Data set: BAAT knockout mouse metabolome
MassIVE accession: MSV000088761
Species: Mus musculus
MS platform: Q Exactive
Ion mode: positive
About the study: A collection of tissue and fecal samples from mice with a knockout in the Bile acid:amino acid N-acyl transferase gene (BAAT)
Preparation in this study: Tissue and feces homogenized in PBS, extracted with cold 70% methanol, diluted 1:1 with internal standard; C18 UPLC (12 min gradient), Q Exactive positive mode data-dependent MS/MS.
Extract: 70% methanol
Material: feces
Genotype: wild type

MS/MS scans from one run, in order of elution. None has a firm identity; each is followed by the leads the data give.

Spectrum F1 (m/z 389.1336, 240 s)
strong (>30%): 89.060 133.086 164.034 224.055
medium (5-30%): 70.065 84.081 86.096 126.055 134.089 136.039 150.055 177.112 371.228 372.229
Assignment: Likely formula C19H20N2O7 ([M+H]+, ion C19H21N2O7+). Likely class: Carboxylic acids and derivatives. A better scan would help confirm this.
Fragment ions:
70.065 = C4H8N+
84.081 = C5H10N+
86.096 = C5H12N+
89.060 = C4H9O2+
126.055 = C6H8NO2+
133.086 = C6H13O3+
136.039 = C7H6NO2+
150.055 = C8H8NO2+
164.034 = C8H6NO3+
224.055 = C10H10NO5+

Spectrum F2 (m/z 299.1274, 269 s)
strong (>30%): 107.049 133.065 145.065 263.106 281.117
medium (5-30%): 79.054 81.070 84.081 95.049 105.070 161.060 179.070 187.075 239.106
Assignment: Losses from the precursor: H2O to 281.117, 2 H2O to 263.106, C2H4O2 to 239.106. Fragments with one fitting formula: 107.049 C7H7O+, 105.070 C8H9+, 95.049 C6H7O+, 84.081 C5H10N+, 81.070 C6H9+, 79.054 C6H7+.

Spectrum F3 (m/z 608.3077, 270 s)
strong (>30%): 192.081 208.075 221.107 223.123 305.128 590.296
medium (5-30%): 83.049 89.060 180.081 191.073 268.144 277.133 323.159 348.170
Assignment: Likely formula C32H41N5O7 ([M+H]+, ion C32H42N5O7+).
Fragment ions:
83.049 = C5H7O+
180.081 = C13H10N+
191.073 = C14H9N+•
192.081 = C14H10N+
208.075 = C14H10NO+
221.107 = C15H13N2+
223.123 = C15H15N2+
268.144 = C16H18N3O+
277.133 = C18H17N2O+
305.128 = C19H17N2O2+
323.159 = C16H23N2O5+
348.170 = C21H22N3O2+
590.296 = C32H40N5O6+
